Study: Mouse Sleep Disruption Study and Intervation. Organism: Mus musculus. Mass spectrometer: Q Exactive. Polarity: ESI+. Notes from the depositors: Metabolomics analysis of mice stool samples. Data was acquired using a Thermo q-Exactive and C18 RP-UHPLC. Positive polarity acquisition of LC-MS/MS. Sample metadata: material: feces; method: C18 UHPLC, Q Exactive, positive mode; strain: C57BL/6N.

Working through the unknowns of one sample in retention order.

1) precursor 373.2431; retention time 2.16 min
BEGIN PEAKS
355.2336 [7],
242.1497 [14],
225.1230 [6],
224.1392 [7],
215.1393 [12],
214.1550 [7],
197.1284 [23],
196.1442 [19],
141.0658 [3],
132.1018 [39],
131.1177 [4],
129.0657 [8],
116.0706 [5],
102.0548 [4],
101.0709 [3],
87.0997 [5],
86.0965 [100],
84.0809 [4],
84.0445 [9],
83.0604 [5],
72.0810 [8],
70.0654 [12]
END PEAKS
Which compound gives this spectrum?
Tentatively Gln-Leu-Ile, CCC(C)C(NC(=O)C(CC(C)C)NC(=O)C(N)CCC(N)=O)C(=O)O or a related isomer (C17H32N4O5, [M+H]+). Likely class: Carboxylic acids and derivatives. Estimated probability 0.51.
Peaks: 355.2336 C17H31N4O4+ (loss of H2O); 242.1497 C11H20N3O3+; 225.1230 C11H17N2O3+; 224.1392 C11H18N3O2+; 215.1393 C10H19N2O3+; 214.1550 C10H20N3O2+; 197.1284 C10H17N2O2+; 196.1442 C10H18N3O+; 132.1018 C6H14NO2+; 131.1177 C6H15N2O+; 129.0657 C5H9N2O2+; 116.0706 C5H10NO2+; 86.0965 C5H12N+; 84.0445 C4H6NO+; 83.0604 C4H7N2+; 72.0810 C4H10N+; 70.0654 C4H8N+

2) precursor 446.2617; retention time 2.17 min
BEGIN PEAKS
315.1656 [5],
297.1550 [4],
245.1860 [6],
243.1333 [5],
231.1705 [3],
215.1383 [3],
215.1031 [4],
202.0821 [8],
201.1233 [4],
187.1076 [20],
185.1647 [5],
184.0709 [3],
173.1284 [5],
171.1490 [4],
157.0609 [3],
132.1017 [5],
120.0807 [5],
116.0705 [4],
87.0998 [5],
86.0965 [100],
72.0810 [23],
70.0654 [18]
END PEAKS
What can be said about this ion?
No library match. No formula scored well. Low-mass fragments fit 86.0965 C5H12N+, 72.0810 C4H10N+, 70.0654 C4H8N+. Commonly read as 70.0654 (proline immonium), though other structures fit.

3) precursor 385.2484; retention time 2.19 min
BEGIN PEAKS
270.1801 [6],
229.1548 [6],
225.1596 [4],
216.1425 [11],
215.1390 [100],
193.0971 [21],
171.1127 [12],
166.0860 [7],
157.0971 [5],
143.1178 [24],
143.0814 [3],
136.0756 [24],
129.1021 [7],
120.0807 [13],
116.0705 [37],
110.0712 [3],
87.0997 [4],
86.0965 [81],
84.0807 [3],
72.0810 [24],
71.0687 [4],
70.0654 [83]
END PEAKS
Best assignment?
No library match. Tentative formulas, best first: C23H33N2O3+, score 0.50. The first would be C23H32N2O3 as [M+H]+. Under C23H33N2O3+: fragment formulas: 229.1548 C11H21N2O3+, 215.1390 C10H19N2O3+, 193.0971 C10H13N2O2+, 171.1127 C8H15N2O2+, 166.0860 C9H12NO2+, 157.0971 C7H13N2O2+, 143.1178 C7H15N2O+, 136.0756 C8H10NO+, 129.1021 C6H13N2O+, 120.0807 C8H10N+, 116.0705 C5H10NO2+, 86.0965 C5H12N+, 72.0810 C4H10N+, 70.0654 C4H8N+.

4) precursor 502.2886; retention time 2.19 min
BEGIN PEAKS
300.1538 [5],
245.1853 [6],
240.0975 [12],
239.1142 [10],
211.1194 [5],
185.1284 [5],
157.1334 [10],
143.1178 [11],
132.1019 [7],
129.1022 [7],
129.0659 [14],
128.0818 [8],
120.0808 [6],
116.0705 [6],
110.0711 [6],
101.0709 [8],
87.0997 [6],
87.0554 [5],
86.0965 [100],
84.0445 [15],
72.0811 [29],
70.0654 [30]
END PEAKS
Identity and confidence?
Tentative composition C22H40N5O8+. Estimated probability 0.55.
Peaks: 300.1538 C13H22N3O5+; 245.1853 C12H25N2O3+; 240.0975 C10H14N3O4+; 239.1142 C10H15N4O3+; 211.1194 C9H15N4O2+; 185.1284 C9H17N2O2+; 157.1334 C8H17N2O+; 143.1178 C7H15N2O+; 132.1019 C6H14NO2+; 129.1022 C6H13N2O+; 129.0659 C5H9N2O2+; 128.0818 C5H10N3O+; 120.0808 C8H10N+; 116.0705 C5H10NO2+; 110.0711 C5H8N3+; 101.0709 C4H9N2O+; 87.0554 C3H7N2O+; 86.0965 C5H12N+; 84.0445 C4H6NO+; 72.0811 C4H10N+; 70.0654 C4H8N+

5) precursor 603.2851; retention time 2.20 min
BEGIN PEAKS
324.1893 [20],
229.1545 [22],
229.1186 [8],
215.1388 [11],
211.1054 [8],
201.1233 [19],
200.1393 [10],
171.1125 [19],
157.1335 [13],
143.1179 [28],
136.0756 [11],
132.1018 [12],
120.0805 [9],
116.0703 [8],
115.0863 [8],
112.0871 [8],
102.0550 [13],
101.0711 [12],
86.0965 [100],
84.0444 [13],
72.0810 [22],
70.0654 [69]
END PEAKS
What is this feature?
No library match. No formula scored well. Low-mass fragments fit 120.0805 C8H10N+, 116.0703 C5H10NO2+, 115.0863 C5H11N2O+, 102.0550 C4H8NO2+, 101.0711 C4H9N2O+, 86.0965 C5H12N+, 84.0444 C4H6NO+, 72.0810 C4H10N+, 70.0654 C4H8N+. Commonly read as 86.0965 (leucine or isoleucine immonium), 70.0654 (proline immonium), though other structures fit.

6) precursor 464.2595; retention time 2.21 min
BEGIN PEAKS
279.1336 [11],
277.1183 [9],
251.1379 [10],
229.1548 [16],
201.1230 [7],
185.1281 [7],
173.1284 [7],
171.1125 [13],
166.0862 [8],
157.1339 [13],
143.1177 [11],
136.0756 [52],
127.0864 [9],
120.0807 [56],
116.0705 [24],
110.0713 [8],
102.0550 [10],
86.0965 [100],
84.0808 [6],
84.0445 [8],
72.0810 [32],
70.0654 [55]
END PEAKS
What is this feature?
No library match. No formula scored well. Low-mass fragments fit 157.1339 C8H17N2O+, 120.0807 C8H10N+, 116.0705 C5H10NO2+, 102.0550 C4H8NO2+, 86.0965 C5H12N+, 84.0808 C5H10N+, 84.0445 C4H6NO+, 72.0810 C4H10N+, 70.0654 C4H8N+. Commonly read as 120.0807 (phenylalanine immonium), 86.0965 (leucine or isoleucine immonium), 70.0654 (proline immonium), though other structures fit.

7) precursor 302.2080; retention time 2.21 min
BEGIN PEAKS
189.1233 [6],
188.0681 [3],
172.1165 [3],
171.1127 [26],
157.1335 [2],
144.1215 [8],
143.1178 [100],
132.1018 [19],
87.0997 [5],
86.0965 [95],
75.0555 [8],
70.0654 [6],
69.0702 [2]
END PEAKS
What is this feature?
Tentatively Gly-Leu-Ile, CCC(C)C(NC(=O)C(CC(C)C)NC(=O)CN)C(=O)O or a related isomer (C14H27N3O4, [M+H]+). Estimated probability 0.50.
Ranked candidates for C14H27N3O4 [M+H]+: Gly-Ile-Ile, CCC(C)C(NC(=O)C(NC(=O)CN)C(C)CC)C(=O)O: 17%; Gly-Leu-Ile, CCC(C)C(NC(=O)C(CC(C)C)NC(=O)CN)C(=O)O: 5%; Gly-Ile-Leu, CCC(C)C(NC(=O)CN)C(=O)NC(CC(C)C)C(=O)O: 4%; something else: 74%
Peaks: 189.1233 C8H17N2O3+; 171.1127 C8H15N2O2+; 143.1178 C7H15N2O+; 132.1018 C6H14NO2+; 86.0965 C5H12N+; 75.0555 C2H7N2O+; 70.0654 C4H8N+

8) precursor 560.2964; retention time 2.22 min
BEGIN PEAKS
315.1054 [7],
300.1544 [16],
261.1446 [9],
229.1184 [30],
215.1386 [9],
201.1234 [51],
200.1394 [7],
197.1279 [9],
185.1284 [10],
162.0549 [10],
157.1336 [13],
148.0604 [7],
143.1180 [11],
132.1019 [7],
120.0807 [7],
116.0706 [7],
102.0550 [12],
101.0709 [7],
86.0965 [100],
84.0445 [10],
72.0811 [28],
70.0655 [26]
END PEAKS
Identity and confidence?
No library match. No formula scored well. Low-mass fragments fit 120.0807 C8H10N+, 116.0706 C5H10NO2+, 102.0550 C4H8NO2+, 101.0709 C4H9N2O+, 86.0965 C5H12N+, 84.0445 C4H6NO+, 72.0811 C4H10N+, 70.0655 C4H8N+. Commonly read as 86.0965 (leucine or isoleucine immonium), 70.0655 (proline immonium), though other structures fit.

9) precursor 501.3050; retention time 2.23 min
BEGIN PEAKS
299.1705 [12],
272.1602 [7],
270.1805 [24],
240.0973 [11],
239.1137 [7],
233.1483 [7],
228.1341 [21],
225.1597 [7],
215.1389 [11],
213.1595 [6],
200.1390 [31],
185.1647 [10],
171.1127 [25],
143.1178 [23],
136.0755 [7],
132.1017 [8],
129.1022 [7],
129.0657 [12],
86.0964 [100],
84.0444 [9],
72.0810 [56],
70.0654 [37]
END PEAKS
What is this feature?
C22H41N6O7+; most likely C22H40N6O7 as [M+H]+. No structure assigned. Estimated probability 0.76.
Peaks: 299.1705 C13H23N4O4+; 272.1602 C12H22N3O4+; 270.1805 C13H24N3O3+; 240.0973 C10H14N3O4+; 228.1341 C10H18N3O3+; 225.1597 C12H21N2O2+; 215.1389 C10H19N2O3+; 213.1595 C11H21N2O2+; 200.1390 C9H18N3O2+; 185.1647 C10H21N2O+; 171.1127 C8H15N2O2+; 143.1178 C7H15N2O+; 136.0755 C8H10NO+; 132.1017 C6H14NO2+; 129.1022 C6H13N2O+; 129.0657 C5H9N2O2+; 86.0964 C5H12N+; 84.0444 C4H6NO+; 72.0810 C4H10N+; 70.0654 C4H8N+

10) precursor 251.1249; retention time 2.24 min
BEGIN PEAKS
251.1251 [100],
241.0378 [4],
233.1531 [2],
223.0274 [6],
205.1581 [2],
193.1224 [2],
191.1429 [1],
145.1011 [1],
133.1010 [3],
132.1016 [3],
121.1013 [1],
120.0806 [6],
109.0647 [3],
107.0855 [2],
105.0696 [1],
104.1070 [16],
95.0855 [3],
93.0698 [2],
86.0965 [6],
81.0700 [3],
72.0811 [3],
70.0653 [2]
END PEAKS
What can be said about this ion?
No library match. No formula scored well. Low-mass fragments fit 121.1013 C9H13+, 120.0806 C8H10N+, 107.0855 C8H11+, 104.1070 C5H14NO+, 95.0855 C7H11+, 93.0698 C7H9+, 86.0965 C5H12N+, 81.0700 C6H9+, 72.0811 C4H10N+, 70.0653 C4H8N+. Commonly read as 120.0806 (phenylalanine immonium), 104.1070 (choline), 86.0965 (leucine or isoleucine immonium), though other structures fit.

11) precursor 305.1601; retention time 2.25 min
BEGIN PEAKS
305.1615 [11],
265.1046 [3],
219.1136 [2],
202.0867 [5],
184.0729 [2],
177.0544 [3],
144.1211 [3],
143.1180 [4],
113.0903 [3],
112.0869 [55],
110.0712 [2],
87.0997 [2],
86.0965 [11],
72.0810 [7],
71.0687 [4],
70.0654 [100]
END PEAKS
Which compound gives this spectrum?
Tentative composition C15H21N4O3+. Estimated probability 0.54.
Ranked candidates for C15H20N4O3 [M+H]+: COc1cc(C=CC(=O)NC2CCCN2C(=N)N)ccc1O (in silico): 13%; something else: 87%
Peaks: 305.1615 precursor; 202.0867 C12H12NO2+; 112.0869 C5H10N3+; 86.0965 C5H12N+; 72.0810 C4H10N+; 70.0654 C4H8N+

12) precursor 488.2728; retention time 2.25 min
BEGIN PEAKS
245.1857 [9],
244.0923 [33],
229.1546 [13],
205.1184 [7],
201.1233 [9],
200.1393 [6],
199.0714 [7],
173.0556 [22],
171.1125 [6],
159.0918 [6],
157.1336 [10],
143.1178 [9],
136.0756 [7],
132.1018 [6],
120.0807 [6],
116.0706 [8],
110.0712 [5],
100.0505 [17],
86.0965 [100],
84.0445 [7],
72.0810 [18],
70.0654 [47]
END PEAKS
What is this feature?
Tentative composition C21H38N5O8+. Estimated probability 0.61.
Peaks: 245.1857 C12H25N2O3+; 244.0923 C9H14N3O5+; 229.1546 C11H21N2O3+; 205.1184 C8H17N2O4+; 201.1233 C9H17N2O3+; 200.1393 C9H18N3O2+; 199.0714 C8H11N2O4+; 173.0556 C6H9N2O4+; 171.1125 C8H15N2O2+; 159.0918 C10H11N2+; 157.1336 C8H17N2O+; 143.1178 C7H15N2O+; 136.0756 C8H10NO+; 132.1018 C6H14NO2+; 120.0807 C8H10N+; 116.0706 C5H10NO2+; 110.0712 C5H8N3+; 100.0505 C3H6N3O+; 86.0965 C5H12N+; 84.0445 C4H6NO+; 72.0810 C4H10N+; 70.0654 C4H8N+

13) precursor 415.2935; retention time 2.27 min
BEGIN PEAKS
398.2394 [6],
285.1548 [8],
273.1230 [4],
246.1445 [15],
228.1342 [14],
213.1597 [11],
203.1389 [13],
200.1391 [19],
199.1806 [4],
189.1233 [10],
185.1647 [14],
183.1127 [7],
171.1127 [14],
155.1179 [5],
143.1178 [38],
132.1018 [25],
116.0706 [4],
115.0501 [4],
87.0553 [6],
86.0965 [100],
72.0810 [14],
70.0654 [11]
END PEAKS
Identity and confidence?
Tentative composition C20H39N4O5+. Estimated probability 0.53.
Peaks: 285.1548 C12H21N4O4+; 246.1445 C10H20N3O4+; 228.1342 C10H18N3O3+; 213.1597 C11H21N2O2+; 203.1389 C9H19N2O3+; 200.1391 C9H18N3O2+; 199.1806 C11H23N2O+; 189.1233 C8H17N2O3+; 185.1647 C10H21N2O+; 183.1127 C9H15N2O2+; 171.1127 C8H15N2O2+; 155.1179 C8H15N2O+; 143.1178 C7H15N2O+; 132.1018 C6H14NO2+; 87.0553 C3H7N2O+; 86.0965 C5H12N+; 72.0810 C4H10N+; 70.0654 C4H8N+

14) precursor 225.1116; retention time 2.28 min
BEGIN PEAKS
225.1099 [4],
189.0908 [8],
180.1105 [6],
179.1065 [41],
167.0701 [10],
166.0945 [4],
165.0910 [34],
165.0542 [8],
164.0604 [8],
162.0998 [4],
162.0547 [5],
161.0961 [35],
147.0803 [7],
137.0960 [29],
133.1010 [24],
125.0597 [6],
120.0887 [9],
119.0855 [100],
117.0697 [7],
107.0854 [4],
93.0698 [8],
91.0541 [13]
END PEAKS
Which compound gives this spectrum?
C12H17O4+; most likely C12H16O4 as [M+H]+. No structure assigned. Estimated probability 0.71.
Peaks: 225.1099 precursor; 189.0908 C12H13O2+ (loss of 2 H2O); 179.1065 C11H15O2+ (loss of CH2O2); 167.0701 C9H11O3+ (loss of C3H6O); 165.0910 C10H13O2+ (loss of C2H4O2); 165.0542 C9H9O3+ (loss of C3H8O); 161.0961 C11H13O+ (loss of CH2O2 + H2O); 147.0803 C10H11O+ (loss of C2H6O3); 137.0960 C9H13O+ (loss of C3H4O3); 133.1010 C10H13+ (loss of C2H4O4); 125.0597 C7H9O2+; 119.0855 C9H11+; 117.0697 C9H9+; 107.0854 C8H11+; 93.0698 C7H9+; 91.0541 C7H7+

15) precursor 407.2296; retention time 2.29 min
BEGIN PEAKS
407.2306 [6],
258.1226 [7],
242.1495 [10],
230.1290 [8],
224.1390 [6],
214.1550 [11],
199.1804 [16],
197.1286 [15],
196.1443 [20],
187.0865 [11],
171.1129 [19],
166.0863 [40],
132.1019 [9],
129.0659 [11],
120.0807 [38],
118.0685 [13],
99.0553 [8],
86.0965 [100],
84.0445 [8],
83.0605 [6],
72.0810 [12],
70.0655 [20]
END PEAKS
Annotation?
Tentatively Gln-Ile-Phe, CCC(C)C(NC(=O)C(N)CCC(N)=O)C(=O)NC(Cc1ccccc1)C(=O)O or a related isomer (C20H30N4O5, [M+H]+). Likely class: Polypeptides. Estimated probability 0.52.
Ranked candidates for C20H30N4O5 [M+H]+: Gln-Ile-Phe, CCC(C)C(NC(=O)C(N)CCC(N)=O)C(=O)NC(Cc1ccccc1)C(=O)O: 26%; Gln-Leu-Phe, CC(C)CC(NC(=O)C(N)CCC(N)=O)C(=O)NC(Cc1ccccc1)C(=O)O: 8%; something else: 66%
Peaks: 407.2306 precursor; 258.1226 C14H16N3O2+; 242.1495 C11H20N3O3+; 230.1290 C13H16N3O+; 224.1390 C11H18N3O2+; 214.1550 C10H20N3O2+; 199.1804 C11H23N2O+; 197.1286 C10H17N2O2+; 196.1443 C10H18N3O+; 187.0865 C11H11N2O+; 171.1129 C8H15N2O2+; 166.0863 C9H12NO2+; 132.1019 C6H14NO2+; 129.0659 C5H9N2O2+; 120.0807 C8H10N+; 99.0553 C4H7N2O+; 86.0965 C5H12N+; 84.0445 C4H6NO+; 83.0605 C4H7N2+; 72.0810 C4H10N+; 70.0655 C4H8N+
